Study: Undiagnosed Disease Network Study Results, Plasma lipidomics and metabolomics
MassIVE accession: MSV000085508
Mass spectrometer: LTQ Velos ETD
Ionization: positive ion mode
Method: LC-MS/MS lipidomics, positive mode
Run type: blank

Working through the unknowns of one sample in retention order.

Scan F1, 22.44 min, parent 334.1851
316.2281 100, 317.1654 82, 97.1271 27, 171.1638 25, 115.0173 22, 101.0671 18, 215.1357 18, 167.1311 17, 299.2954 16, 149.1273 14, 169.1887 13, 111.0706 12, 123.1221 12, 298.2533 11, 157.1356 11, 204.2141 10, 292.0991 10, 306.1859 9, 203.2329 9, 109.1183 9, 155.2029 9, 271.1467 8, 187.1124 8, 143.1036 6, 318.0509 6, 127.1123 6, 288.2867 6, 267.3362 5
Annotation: Small ions: 149.1273 C6H17N2O2+, 127.1123 C8H15O+.

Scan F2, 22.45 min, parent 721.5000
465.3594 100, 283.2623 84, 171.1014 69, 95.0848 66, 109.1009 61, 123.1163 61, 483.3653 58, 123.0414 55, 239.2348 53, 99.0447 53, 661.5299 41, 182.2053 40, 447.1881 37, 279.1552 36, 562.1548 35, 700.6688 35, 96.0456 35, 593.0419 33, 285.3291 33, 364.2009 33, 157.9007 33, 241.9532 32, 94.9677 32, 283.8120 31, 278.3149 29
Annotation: Tentative composition C38H74O10P+. Confidence 0.57.

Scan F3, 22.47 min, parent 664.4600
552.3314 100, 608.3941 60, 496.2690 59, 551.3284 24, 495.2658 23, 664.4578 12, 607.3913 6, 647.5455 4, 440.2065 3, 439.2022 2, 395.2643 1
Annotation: Tentative composition C42H64O4P+. The selected precursor is its M+1 isotope peak.

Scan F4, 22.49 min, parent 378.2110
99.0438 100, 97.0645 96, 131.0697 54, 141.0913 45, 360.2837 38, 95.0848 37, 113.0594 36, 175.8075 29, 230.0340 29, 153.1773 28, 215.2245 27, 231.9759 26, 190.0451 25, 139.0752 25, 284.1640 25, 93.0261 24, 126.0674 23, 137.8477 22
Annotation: Tentative composition C17H32NO8+. The call may need more than this one scan. Confidence 0.56.

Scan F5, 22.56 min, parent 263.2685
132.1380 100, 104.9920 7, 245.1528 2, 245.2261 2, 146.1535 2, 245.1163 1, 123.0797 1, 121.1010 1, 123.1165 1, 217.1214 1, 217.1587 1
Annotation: Tentative composition C14H35N2O2+. Confidence 0.74.

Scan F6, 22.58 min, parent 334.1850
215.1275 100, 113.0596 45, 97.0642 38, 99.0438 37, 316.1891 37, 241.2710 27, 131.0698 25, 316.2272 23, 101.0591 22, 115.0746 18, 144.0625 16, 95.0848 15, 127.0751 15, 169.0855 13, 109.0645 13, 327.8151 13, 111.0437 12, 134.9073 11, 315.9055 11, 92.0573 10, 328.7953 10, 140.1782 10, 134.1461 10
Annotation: Tentative composition C15H28NO7+. The call may need more than this one scan. Confidence 0.81.

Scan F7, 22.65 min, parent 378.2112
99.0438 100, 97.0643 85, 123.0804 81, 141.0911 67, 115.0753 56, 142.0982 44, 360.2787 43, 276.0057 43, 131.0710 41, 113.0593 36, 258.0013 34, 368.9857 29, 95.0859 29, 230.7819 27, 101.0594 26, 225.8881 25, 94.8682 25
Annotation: Tentative composition C17H32NO8+. This scan alone may not settle the call. Confidence 0.78.

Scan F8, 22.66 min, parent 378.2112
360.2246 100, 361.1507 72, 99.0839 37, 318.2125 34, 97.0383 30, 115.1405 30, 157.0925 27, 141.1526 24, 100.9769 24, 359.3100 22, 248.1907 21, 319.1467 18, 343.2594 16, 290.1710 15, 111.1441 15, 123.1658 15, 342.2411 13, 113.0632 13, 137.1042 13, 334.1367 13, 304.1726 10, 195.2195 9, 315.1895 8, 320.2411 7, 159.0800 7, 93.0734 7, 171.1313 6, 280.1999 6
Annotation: Tentative composition C17H32NO8+. This scan alone may not settle the call.

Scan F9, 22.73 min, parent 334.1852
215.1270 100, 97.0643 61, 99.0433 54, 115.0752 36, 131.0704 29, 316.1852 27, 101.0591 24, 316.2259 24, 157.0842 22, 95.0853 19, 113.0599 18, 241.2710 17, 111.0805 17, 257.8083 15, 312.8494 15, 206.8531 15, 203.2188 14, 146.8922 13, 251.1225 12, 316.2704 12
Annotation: Tentative composition C15H28NO7+. The call may need more than this one scan. Confidence 0.81.

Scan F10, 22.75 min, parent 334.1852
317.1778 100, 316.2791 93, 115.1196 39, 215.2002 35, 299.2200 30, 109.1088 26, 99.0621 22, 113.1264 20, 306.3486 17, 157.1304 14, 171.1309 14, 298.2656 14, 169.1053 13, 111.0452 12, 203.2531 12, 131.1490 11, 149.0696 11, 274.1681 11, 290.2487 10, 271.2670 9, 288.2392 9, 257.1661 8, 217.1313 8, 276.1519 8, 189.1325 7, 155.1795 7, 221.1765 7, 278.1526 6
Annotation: Small ions: 155.1795 C11H23+, 111.0452 C6H7O2+.

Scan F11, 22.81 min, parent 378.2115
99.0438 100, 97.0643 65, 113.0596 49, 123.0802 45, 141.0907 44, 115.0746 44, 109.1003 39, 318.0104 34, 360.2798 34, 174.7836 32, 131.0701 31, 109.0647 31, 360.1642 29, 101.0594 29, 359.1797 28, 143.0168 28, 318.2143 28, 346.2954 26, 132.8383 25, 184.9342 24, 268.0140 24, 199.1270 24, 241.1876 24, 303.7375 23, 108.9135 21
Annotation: Tentative composition C17H32NO8+. This scan alone may not settle the call. Confidence 0.78.

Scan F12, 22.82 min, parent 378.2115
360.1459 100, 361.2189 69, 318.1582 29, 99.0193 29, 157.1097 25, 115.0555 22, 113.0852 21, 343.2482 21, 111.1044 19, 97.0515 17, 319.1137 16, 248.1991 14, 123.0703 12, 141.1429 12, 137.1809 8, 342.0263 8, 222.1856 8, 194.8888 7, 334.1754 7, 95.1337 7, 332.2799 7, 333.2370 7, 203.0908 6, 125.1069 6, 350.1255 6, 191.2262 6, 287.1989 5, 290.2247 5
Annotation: Tentative composition C17H32NO8+. This scan alone may not settle the call.

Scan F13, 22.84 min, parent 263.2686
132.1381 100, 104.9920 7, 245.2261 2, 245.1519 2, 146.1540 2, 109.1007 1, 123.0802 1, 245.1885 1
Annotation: Tentative composition C14H35N2O2+. Confidence 0.74.

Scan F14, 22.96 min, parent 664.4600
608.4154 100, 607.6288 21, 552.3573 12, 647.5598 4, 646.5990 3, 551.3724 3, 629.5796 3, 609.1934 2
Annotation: Tentative composition C42H64O4P+. The selected precursor is its M+1 isotope peak. Confidence 0.59.

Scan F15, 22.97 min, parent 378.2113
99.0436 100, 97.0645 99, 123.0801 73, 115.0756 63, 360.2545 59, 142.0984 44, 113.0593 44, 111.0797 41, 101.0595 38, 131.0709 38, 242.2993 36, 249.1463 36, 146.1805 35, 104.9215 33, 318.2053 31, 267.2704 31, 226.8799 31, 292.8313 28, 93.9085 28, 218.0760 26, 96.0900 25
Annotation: Tentative composition C17H32NO8+. The call may need more than this one scan. Confidence 0.55.

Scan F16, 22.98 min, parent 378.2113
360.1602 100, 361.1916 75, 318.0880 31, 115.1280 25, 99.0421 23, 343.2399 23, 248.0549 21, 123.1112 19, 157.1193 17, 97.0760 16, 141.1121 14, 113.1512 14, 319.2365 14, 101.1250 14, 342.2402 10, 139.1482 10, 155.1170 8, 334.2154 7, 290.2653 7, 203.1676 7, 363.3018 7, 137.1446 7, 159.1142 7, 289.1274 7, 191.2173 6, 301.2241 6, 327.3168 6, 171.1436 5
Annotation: Small ions: 139.1482 C10H19+, 97.0760 C5H9N2+.

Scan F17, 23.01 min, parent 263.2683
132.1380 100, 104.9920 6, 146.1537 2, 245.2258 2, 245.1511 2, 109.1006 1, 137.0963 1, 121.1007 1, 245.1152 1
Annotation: Tentative composition C14H35N2O2+. Confidence 0.74.

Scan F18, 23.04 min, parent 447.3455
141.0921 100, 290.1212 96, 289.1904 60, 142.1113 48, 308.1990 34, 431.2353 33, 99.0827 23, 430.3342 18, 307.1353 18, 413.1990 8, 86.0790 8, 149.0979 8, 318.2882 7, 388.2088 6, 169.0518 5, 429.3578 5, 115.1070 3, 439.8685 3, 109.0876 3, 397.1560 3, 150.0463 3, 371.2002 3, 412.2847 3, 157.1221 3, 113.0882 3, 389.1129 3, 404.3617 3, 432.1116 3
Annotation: Tentative composition C28H47O4+. Some main peaks are unassigned, so the spectrum may be mixed.

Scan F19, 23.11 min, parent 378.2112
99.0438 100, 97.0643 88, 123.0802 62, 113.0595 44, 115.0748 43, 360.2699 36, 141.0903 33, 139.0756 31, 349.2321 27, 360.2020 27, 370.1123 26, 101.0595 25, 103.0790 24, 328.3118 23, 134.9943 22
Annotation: Precursor loses H2O to 360.2020. Candidate ion formulas, none certain: C17H32NO8+ 0.88. The first would be C17H31NO8 as [M+H]+.
